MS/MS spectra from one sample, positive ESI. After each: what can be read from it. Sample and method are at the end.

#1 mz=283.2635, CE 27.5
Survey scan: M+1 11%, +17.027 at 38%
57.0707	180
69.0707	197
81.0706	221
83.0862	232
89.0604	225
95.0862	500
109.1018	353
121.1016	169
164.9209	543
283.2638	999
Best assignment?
C18H35O2+; most likely C18H34O2 as [M+H]+. No structure assigned. (p = 0.91). Elutes at 244 s.

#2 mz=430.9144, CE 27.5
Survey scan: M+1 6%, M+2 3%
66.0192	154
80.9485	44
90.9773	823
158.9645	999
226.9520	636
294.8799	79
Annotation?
Probably not a sample metabolite as such: salt cluster ion, C6H6O12Na7+. (p = 0.84). Elutes at 245 s.

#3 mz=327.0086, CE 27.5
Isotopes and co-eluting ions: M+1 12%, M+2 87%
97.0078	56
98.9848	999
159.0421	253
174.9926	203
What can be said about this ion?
Tentative composition C9H19Cl3O4P+. Elutes at 245 s.

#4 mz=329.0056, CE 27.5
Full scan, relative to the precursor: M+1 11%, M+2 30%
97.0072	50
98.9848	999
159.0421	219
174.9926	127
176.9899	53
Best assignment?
Tentative composition C9H19Cl3O4P+. The selected precursor is its M+2 isotope peak. Elutes at 246 s.

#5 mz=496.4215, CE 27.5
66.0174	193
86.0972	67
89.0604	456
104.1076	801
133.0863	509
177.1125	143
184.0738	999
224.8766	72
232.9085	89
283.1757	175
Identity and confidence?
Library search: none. Formula: undetermined. Low-mass fragments fit 133.0863 C6H13O3+, 104.1076 C5H14NO+, 89.0604 C4H9O2+. Commonly read as 133.0863 (polyethylene glycol unit), 104.1076 (choline), 89.0604 (polyethylene glycol unit), though other structures fit. The spectrum may be mixed. Elutes at 246 s.

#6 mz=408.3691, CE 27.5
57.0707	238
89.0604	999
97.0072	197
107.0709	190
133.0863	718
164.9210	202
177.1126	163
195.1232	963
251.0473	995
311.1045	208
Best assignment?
Tentative composition C22H50NO5+. (p = 0.64) The spectrum may be mixed. Elutes at 246 s.
Chance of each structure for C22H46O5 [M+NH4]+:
  2-[2-[2-(2-tetradecoxyethoxy)ethoxy]ethoxy]ethanol, CCCCCCCCCCCCCCOCCOCCOCCOCCO: 0.39
  CCCCCCCCCCCCC(C)OCCOCCOCCOCCO (in silico): 0.03
  not listed: 0.58

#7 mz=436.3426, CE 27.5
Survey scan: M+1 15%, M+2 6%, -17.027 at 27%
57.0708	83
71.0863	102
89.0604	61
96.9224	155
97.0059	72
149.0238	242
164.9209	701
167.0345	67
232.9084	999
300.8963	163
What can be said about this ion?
Tentative composition C26H46NO4+. Some main peaks are unassigned, so the spectrum may be mixed. Elutes at 247 s.

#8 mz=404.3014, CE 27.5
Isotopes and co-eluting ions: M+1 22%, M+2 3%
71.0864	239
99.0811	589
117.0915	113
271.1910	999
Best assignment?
[M+NH4]+ of C21H38O6; best candidate, uncertain: Tricaproin (C6:0), CCCCCC(=O)OCC(COC(=O)CCCCC)OC(=O)CCCCC. (p = 0.62). Elutes at 247 s.
Chance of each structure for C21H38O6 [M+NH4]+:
  Tricaproin (C6:0), CCCCCC(=O)OCC(COC(=O)CCCCC)OC(=O)CCCCC: 0.62
  not listed: 0.38

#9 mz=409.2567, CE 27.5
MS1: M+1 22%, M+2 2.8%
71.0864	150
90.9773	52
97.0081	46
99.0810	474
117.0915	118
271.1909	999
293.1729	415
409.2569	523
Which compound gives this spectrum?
Likely Tricaproin (C6:0), CCCCCC(=O)OCC(COC(=O)CCCCC)OC(=O)CCCCC (C21H38O6, [M+Na]+). Likely class: Glycerolipids. (p = 0.71). Elutes at 247 s.
Chance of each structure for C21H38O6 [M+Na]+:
  Tricaproin (C6:0), CCCCCC(=O)OCC(COC(=O)CCCCC)OC(=O)CCCCC: 0.71
  2,3-bis(2-methylpentanoyloxy)propyl 2-methylpentanoate, CCCC(C)C(=O)OCC(COC(=O)C(C)CCC)OC(=O)C(C)CCC: 0.04
  2,3-bis(2-ethylbutanoyloxy)propyl 2-ethylbutanoate, CCC(CC)C(=O)OCC(COC(=O)C(CC)CC)OC(=O)C(CC)CC: 0.04
  not listed: 0.21

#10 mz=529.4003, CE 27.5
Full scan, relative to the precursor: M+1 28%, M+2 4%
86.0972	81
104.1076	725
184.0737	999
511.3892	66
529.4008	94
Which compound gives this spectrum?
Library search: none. Ranked ion formulas (unconfirmed): C32H53N2O4+ (score 0.88, explains 64%). The first would be C32H52N2O4 as [M+H]+. Low-mass fragments fit 104.1076 C5H14NO+. Commonly read as 104.1076 (choline), though other structures fit. Elutes at 247 s.

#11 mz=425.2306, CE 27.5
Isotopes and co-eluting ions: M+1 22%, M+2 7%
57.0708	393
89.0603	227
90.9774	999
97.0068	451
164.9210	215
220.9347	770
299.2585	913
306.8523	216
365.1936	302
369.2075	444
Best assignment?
The ion is C21H38KO6+. This ion alone may not settle the call. Some main peaks are unassigned, so the spectrum may be mixed. Elutes at 248 s.

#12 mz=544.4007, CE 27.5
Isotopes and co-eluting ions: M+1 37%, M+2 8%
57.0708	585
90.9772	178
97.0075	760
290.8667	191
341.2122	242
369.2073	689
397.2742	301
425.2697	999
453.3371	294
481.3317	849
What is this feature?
Tentative composition C33H54NO5+. Some main peaks are unassigned, so the spectrum may be mixed. Elutes at 248 s.

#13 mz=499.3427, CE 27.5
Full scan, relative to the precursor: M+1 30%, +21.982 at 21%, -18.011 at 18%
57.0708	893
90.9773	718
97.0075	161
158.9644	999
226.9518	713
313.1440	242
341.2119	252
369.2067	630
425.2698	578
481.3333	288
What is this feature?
C31H47O5+; most likely C31H46O5 as [M+H]+. No structure assigned. (p = 0.92). Elutes at 248 s.

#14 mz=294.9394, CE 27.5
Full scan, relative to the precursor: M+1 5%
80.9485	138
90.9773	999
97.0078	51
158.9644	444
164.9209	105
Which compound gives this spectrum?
Reads as inorganic or metal-containing ion. (p = 0.80). Elutes at 249 s.

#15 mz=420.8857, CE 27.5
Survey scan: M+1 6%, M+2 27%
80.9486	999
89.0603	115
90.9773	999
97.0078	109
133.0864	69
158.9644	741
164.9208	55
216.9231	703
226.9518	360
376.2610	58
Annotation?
Reads as inorganic or metal-containing ion. (p = 0.80). Elutes at 249 s.

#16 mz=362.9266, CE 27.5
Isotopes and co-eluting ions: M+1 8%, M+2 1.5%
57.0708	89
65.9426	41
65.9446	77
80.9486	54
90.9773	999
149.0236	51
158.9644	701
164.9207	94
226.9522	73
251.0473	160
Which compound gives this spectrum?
Probably not a sample metabolite as such: salt cluster ion, C5H5O10Na6+. (p = 0.94). Elutes at 250 s.

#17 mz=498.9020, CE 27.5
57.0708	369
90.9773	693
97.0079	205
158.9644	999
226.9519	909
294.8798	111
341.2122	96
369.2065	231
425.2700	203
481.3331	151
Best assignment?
Probably not a sample metabolite as such: salt cluster ion, C7H3O10F6Na6+. (p = 0.96) The spectrum may be mixed. Elutes at 251 s.

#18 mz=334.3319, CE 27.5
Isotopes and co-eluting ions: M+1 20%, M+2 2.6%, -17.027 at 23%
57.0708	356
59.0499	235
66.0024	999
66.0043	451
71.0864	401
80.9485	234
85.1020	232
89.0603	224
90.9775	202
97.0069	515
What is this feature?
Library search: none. Formula: undetermined. Low-mass fragments fit 89.0603 C4H9O2+. Commonly read as 89.0603 (polyethylene glycol unit), though other structures fit. Elutes at 251 s.

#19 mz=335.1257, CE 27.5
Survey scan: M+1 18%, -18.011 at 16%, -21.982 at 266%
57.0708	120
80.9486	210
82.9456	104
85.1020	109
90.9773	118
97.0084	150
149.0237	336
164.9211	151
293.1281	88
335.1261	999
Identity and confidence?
The ion is C19H20NaO4+. This ion alone may not settle the call. Elutes at 251 s.

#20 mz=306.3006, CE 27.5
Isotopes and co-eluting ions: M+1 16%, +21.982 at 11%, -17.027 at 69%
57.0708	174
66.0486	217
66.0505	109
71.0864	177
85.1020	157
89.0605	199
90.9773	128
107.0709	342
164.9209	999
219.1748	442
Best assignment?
C17H40NO3+; most likely C17H36O3 as [M+NH4]+. No structure assigned. Some main peaks are unassigned, so the spectrum may be mixed. Elutes at 251 s.

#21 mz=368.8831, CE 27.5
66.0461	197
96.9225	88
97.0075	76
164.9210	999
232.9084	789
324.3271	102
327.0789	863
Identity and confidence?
Reads as inorganic or metal-containing ion. (p = 0.80) The spectrum may be mixed. Elutes at 252 s.

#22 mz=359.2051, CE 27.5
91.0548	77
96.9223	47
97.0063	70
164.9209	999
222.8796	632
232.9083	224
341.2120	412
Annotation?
Tentative composition C21H28NO4+. The selected precursor is its M+1 isotope peak. The spectrum may be mixed. Elutes at 252 s.

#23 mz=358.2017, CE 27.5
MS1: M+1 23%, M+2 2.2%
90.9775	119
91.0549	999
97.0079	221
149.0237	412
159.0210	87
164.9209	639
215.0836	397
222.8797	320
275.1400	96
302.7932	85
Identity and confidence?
Tentative composition C21H28NO4+. A better scan would help confirm this. Some main peaks are unassigned, so the spectrum may be mixed. Elutes at 252 s.

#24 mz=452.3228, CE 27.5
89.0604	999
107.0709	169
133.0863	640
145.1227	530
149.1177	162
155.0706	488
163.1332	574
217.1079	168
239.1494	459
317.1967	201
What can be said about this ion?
Likely Bis[2-(2-butoxyethoxy)ethyl] hexandioate, CCCCOCCOCCOC(=O)CCCCC(=O)OCCOCCOCCCC (C22H42O8, [M+NH4]+). (p = 0.72) The spectrum may be mixed. Elutes at 253 s.
Chance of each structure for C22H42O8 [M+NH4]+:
  Bis[2-(2-butoxyethoxy)ethyl] hexandioate, CCCCOCCOCCOC(=O)CCCCC(=O)OCCOCCOCCCC: 0.72
  not listed: 0.28

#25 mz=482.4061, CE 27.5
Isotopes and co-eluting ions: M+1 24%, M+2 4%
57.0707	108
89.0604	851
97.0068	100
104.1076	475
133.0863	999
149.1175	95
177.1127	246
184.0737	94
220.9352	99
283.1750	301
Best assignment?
Tentative composition C25H56NO7+. (p = 0.90). Elutes at 253 s.

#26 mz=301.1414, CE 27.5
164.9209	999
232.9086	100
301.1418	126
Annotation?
The ion is C16H22NaO4+. This ion alone may not settle the call. Some main peaks are unassigned, so the spectrum may be mixed. The spectrum may be mixed. Elutes at 253 s.

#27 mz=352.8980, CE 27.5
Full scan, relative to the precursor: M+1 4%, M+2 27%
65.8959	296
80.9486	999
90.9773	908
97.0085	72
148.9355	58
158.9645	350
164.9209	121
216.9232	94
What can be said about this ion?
Reads as inorganic or metal-containing ion. (p = 0.80). Elutes at 254 s.

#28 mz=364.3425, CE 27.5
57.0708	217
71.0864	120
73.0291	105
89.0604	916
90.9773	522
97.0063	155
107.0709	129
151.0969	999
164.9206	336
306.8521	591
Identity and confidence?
Tentatively 2-[2-(2-tetradecoxyethoxy)ethoxy]ethanol, CCCCCCCCCCCCCCOCCOCCOCCO or a related isomer (C20H42O4, [M+NH4]+). (p = 0.60) The spectrum may be mixed. Elutes at 255 s.
Chance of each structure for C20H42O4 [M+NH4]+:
  2-[2-(2-tetradecoxyethoxy)ethoxy]ethanol, CCCCCCCCCCCCCCOCCOCCOCCO: 0.60
  not listed: 0.40

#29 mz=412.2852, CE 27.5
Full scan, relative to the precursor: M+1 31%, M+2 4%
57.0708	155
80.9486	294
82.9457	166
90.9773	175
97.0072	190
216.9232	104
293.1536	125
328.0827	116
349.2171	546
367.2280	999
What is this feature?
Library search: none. Ranked ion formulas (unconfirmed): C26H38NO3+ (score 0.12, explains 26%). Mass differences fit C2H7N to 367.2280. Elutes at 255 s.

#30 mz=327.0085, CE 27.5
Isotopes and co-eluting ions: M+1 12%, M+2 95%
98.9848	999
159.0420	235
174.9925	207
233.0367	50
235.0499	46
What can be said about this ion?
Tentative composition C9H19Cl3O4P+. Elutes at 256 s.

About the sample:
Sample origin: Homo sapiens
Mass spectrometer: Thermo Q Exactive Orbitrap
Study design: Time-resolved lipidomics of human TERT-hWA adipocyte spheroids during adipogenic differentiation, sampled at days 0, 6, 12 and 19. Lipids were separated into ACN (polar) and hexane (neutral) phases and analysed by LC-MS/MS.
Time: day 19
Treatment: adipogenic differentiation cocktail
Strain: TERT-hWA
Material: Adipocyte spheroids
Extract: ACN phase
Method: ACN phase; reversed phase C18; positive mode
Study: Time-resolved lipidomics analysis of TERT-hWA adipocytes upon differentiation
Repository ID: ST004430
